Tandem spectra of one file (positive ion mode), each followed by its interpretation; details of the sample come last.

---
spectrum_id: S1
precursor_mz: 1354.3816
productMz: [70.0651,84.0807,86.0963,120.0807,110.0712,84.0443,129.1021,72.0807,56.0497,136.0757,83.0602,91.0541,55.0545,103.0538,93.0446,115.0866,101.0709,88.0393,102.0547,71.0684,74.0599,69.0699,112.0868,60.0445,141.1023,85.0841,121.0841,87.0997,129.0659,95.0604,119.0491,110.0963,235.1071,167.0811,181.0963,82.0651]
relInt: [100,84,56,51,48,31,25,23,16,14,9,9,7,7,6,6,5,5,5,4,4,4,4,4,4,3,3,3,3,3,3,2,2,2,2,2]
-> By mass alone: 129.1021 C6H13N2O+, 120.0807 C8H10N+, 110.0712 C5H8N3+, 86.0963 C5H12N+, 84.0807 C5H10N+, 84.0443 C4H6NO+, 72.0807 C4H10N+, 70.0651 C4H8N+. Often a marker: 120.0807 (phenylalanine immonium), 110.0712 (histidine immonium), 86.0963 (leucine or isoleucine immonium); isomers are possible. No confident formula. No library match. tR 5.0 min.

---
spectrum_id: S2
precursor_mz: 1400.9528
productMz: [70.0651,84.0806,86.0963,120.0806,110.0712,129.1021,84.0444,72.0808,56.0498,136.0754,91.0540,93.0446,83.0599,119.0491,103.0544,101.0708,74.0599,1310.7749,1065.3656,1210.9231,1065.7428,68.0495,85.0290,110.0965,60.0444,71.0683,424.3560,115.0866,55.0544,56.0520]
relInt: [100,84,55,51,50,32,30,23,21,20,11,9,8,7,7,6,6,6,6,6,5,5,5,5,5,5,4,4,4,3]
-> By mass alone: 129.1021 C6H13N2O+, 120.0806 C8H10N+, 110.0712 C5H8N3+, 86.0963 C5H12N+, 84.0806 C5H10N+, 84.0444 C4H6NO+, 72.0808 C4H10N+, 70.0651 C4H8N+. Often a marker: 120.0806 (phenylalanine immonium), 110.0712 (histidine immonium), 86.0963 (leucine or isoleucine immonium); isomers are possible. No confident formula. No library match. tR 4.9 min.

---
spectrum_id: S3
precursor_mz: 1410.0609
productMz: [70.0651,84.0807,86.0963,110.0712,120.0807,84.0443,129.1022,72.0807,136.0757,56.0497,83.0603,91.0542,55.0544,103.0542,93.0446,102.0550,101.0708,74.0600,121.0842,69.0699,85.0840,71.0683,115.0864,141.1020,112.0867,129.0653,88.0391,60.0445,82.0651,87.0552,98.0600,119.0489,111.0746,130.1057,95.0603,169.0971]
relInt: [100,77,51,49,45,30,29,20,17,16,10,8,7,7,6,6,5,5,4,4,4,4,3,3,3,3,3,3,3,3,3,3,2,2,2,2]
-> By mass alone: 129.1022 C6H13N2O+, 120.0807 C8H10N+, 110.0712 C5H8N3+, 86.0963 C5H12N+, 84.0807 C5H10N+, 84.0443 C4H6NO+, 72.0807 C4H10N+, 70.0651 C4H8N+. Often a marker: 120.0807 (phenylalanine immonium), 110.0712 (histidine immonium), 86.0963 (leucine or isoleucine immonium); isomers are possible. No confident formula. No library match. tR 4.9 min.

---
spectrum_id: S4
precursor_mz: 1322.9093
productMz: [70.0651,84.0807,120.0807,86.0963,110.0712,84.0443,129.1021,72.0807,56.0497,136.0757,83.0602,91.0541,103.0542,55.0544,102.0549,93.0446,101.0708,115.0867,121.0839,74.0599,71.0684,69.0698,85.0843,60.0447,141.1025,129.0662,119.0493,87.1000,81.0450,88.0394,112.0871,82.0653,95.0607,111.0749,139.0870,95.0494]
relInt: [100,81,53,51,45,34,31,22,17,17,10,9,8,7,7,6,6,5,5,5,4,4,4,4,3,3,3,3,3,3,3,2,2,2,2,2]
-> By mass alone: 129.1021 C6H13N2O+, 120.0807 C8H10N+, 110.0712 C5H8N3+, 86.0963 C5H12N+, 84.0807 C5H10N+, 84.0443 C4H6NO+, 72.0807 C4H10N+, 70.0651 C4H8N+. Often a marker: 120.0807 (phenylalanine immonium), 110.0712 (histidine immonium), 86.0963 (leucine or isoleucine immonium); isomers are possible. No confident formula. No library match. tR 4.8 min.

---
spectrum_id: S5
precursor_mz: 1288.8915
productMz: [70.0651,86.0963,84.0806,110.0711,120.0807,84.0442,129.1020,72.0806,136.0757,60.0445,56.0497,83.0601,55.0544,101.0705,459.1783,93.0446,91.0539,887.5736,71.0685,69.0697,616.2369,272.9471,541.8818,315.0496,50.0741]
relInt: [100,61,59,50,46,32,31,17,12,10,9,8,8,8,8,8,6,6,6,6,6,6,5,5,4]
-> By mass alone: 129.1020 C6H13N2O+, 120.0807 C8H10N+, 110.0711 C5H8N3+, 86.0963 C5H12N+, 84.0806 C5H10N+, 84.0442 C4H6NO+, 72.0806 C4H10N+, 70.0651 C4H8N+. Often a marker: 120.0807 (phenylalanine immonium), 110.0711 (histidine immonium), 86.0963 (leucine or isoleucine immonium); isomers are possible. No confident formula. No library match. tR 4.7 min.

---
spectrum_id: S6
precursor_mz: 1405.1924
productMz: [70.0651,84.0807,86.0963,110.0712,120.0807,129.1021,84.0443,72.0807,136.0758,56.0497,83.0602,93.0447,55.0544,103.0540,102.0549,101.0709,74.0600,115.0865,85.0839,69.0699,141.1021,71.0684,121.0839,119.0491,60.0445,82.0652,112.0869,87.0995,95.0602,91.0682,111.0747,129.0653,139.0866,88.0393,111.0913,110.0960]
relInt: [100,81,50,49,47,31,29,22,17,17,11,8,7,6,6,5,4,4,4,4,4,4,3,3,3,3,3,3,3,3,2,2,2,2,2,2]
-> By mass alone: 129.1021 C6H13N2O+, 120.0807 C8H10N+, 110.0712 C5H8N3+, 86.0963 C5H12N+, 84.0807 C5H10N+, 84.0443 C4H6NO+, 72.0807 C4H10N+, 70.0651 C4H8N+. Often a marker: 120.0807 (phenylalanine immonium), 110.0712 (histidine immonium), 86.0963 (leucine or isoleucine immonium); isomers are possible. No confident formula. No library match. tR 5.1 min.

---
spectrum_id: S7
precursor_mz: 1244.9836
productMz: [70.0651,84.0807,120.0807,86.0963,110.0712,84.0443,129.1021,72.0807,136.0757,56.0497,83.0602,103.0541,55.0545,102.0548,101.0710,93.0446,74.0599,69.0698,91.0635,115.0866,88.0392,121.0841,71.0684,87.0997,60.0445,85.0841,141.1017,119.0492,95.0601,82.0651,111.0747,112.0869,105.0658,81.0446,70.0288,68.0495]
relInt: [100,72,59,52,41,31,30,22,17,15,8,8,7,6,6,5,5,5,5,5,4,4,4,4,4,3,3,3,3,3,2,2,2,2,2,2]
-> By mass alone: 129.1021 C6H13N2O+, 120.0807 C8H10N+, 110.0712 C5H8N3+, 86.0963 C5H12N+, 84.0807 C5H10N+, 84.0443 C4H6NO+, 72.0807 C4H10N+, 70.0651 C4H8N+. Often a marker: 120.0807 (phenylalanine immonium), 110.0712 (histidine immonium), 86.0963 (leucine or isoleucine immonium); isomers are possible. No confident formula. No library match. tR 4.8 min.

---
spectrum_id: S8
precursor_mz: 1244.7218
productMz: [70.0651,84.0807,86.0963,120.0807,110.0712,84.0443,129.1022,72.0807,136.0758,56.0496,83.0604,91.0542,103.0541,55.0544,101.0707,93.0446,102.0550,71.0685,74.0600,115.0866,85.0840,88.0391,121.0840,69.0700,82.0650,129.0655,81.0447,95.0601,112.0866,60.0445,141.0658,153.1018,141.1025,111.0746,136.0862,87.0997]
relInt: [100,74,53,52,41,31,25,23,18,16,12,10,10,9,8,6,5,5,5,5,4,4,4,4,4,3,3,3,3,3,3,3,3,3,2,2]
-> By mass alone: 129.1022 C6H13N2O+, 120.0807 C8H10N+, 110.0712 C5H8N3+, 86.0963 C5H12N+, 84.0807 C5H10N+, 84.0443 C4H6NO+, 72.0807 C4H10N+, 70.0651 C4H8N+. Often a marker: 120.0807 (phenylalanine immonium), 110.0712 (histidine immonium), 86.0963 (leucine or isoleucine immonium); isomers are possible. No confident formula. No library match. tR 5.2 min.

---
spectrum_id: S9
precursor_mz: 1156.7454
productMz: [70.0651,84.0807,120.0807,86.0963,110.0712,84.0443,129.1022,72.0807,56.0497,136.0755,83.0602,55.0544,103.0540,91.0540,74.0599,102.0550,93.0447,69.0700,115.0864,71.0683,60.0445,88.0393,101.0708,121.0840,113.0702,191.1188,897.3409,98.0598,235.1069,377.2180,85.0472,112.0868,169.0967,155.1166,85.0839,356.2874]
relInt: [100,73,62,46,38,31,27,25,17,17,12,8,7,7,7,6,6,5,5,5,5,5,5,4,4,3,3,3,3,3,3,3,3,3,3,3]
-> By mass alone: 129.1022 C6H13N2O+, 120.0807 C8H10N+, 110.0712 C5H8N3+, 86.0963 C5H12N+, 84.0807 C5H10N+, 84.0443 C4H6NO+, 72.0807 C4H10N+, 70.0651 C4H8N+. Often a marker: 120.0807 (phenylalanine immonium), 110.0712 (histidine immonium), 86.0963 (leucine or isoleucine immonium); isomers are possible. No confident formula. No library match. tR 5.1 min.

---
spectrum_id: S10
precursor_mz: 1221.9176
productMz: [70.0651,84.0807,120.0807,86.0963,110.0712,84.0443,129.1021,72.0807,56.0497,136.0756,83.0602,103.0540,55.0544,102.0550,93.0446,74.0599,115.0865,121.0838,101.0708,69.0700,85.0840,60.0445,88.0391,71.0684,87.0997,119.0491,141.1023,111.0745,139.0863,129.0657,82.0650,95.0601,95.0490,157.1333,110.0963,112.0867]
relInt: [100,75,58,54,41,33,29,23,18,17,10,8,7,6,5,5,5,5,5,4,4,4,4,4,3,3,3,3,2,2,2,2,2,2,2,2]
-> By mass alone: 129.1021 C6H13N2O+, 120.0807 C8H10N+, 110.0712 C5H8N3+, 86.0963 C5H12N+, 84.0807 C5H10N+, 84.0443 C4H6NO+, 72.0807 C4H10N+, 70.0651 C4H8N+. Often a marker: 120.0807 (phenylalanine immonium), 110.0712 (histidine immonium), 86.0963 (leucine or isoleucine immonium); isomers are possible. No confident formula. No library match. tR 4.9 min.

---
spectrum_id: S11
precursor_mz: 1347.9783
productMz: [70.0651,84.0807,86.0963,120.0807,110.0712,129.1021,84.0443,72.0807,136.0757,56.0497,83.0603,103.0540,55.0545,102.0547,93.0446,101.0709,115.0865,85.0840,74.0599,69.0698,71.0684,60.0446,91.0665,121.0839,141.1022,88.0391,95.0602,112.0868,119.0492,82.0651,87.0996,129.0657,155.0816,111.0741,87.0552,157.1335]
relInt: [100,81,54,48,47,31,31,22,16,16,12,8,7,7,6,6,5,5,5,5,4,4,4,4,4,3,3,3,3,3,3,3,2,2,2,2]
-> By mass alone: 129.1021 C6H13N2O+, 120.0807 C8H10N+, 110.0712 C5H8N3+, 86.0963 C5H12N+, 84.0807 C5H10N+, 84.0443 C4H6NO+, 72.0807 C4H10N+, 70.0651 C4H8N+. Often a marker: 120.0807 (phenylalanine immonium), 110.0712 (histidine immonium), 86.0963 (leucine or isoleucine immonium); isomers are possible. No confident formula. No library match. tR 4.9 min.

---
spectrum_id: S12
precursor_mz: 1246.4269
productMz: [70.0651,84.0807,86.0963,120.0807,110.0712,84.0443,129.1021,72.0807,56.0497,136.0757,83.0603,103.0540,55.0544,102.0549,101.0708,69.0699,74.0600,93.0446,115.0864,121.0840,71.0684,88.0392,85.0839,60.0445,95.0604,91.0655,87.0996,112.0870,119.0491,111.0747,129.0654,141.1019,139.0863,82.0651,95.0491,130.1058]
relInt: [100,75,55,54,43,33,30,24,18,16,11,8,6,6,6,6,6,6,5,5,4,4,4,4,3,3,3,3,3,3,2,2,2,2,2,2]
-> By mass alone: 129.1021 C6H13N2O+, 120.0807 C8H10N+, 110.0712 C5H8N3+, 86.0963 C5H12N+, 84.0807 C5H10N+, 84.0443 C4H6NO+, 72.0807 C4H10N+, 70.0651 C4H8N+. Often a marker: 120.0807 (phenylalanine immonium), 110.0712 (histidine immonium), 86.0963 (leucine or isoleucine immonium); isomers are possible. No confident formula. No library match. tR 4.8 min.

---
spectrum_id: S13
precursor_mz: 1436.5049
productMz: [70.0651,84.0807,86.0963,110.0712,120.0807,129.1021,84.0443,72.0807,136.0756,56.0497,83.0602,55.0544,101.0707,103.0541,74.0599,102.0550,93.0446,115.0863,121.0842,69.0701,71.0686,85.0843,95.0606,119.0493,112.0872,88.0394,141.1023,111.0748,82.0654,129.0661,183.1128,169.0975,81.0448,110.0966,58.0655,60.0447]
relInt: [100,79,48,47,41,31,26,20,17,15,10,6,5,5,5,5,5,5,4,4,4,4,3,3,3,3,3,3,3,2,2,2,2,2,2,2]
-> By mass alone: 129.1021 C6H13N2O+, 120.0807 C8H10N+, 110.0712 C5H8N3+, 86.0963 C5H12N+, 84.0807 C5H10N+, 84.0443 C4H6NO+, 72.0807 C4H10N+, 70.0651 C4H8N+. Often a marker: 120.0807 (phenylalanine immonium), 110.0712 (histidine immonium), 86.0963 (leucine or isoleucine immonium); isomers are possible. No confident formula. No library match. tR 5.0 min.

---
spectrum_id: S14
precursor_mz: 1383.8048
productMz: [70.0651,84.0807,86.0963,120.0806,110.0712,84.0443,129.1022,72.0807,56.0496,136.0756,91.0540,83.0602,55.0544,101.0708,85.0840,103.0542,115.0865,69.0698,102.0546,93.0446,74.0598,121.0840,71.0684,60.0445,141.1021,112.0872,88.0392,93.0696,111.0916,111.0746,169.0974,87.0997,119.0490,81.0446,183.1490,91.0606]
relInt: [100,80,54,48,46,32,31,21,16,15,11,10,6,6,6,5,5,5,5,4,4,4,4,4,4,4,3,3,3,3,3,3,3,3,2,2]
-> By mass alone: 129.1022 C6H13N2O+, 120.0806 C8H10N+, 110.0712 C5H8N3+, 86.0963 C5H12N+, 84.0807 C5H10N+, 84.0443 C4H6NO+, 72.0807 C4H10N+, 70.0651 C4H8N+. Often a marker: 120.0806 (phenylalanine immonium), 110.0712 (histidine immonium), 86.0963 (leucine or isoleucine immonium); isomers are possible. No confident formula. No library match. tR 5.0 min.

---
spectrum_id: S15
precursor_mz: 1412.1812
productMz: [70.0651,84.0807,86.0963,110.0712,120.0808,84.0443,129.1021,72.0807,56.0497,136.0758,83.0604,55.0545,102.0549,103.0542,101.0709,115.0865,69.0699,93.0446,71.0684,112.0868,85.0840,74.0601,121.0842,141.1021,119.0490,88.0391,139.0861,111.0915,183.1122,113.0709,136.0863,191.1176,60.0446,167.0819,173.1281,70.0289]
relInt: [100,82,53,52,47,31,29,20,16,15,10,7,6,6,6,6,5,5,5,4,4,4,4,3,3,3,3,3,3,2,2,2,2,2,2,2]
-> By mass alone: 129.1021 C6H13N2O+, 120.0808 C8H10N+, 110.0712 C5H8N3+, 86.0963 C5H12N+, 84.0807 C5H10N+, 84.0443 C4H6NO+, 72.0807 C4H10N+, 70.0651 C4H8N+. Often a marker: 120.0808 (phenylalanine immonium), 110.0712 (histidine immonium), 86.0963 (leucine or isoleucine immonium); isomers are possible. No confident formula. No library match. tR 5.0 min.

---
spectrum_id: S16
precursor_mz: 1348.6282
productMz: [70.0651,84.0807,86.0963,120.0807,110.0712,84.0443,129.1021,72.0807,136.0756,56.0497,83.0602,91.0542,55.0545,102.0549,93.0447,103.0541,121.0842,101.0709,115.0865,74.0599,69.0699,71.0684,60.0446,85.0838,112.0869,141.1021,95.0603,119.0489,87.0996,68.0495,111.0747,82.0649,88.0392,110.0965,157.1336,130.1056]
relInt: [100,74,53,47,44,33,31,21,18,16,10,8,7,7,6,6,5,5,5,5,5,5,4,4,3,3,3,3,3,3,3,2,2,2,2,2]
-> By mass alone: 129.1021 C6H13N2O+, 120.0807 C8H10N+, 110.0712 C5H8N3+, 86.0963 C5H12N+, 84.0807 C5H10N+, 84.0443 C4H6NO+, 72.0807 C4H10N+, 70.0651 C4H8N+. Often a marker: 120.0807 (phenylalanine immonium), 110.0712 (histidine immonium), 86.0963 (leucine or isoleucine immonium); isomers are possible. No confident formula. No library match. tR 5.0 min.

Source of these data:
Organism: Mus musculus
Acquired on: Q Exactive
Study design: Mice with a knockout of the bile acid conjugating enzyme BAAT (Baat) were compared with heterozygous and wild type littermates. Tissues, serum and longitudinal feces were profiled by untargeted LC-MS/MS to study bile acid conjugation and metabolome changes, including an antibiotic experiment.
Run details: material: blood serum; extract: 70% methanol; genotype: Baat knockout
Project: BAAT knockout mouse metabolome
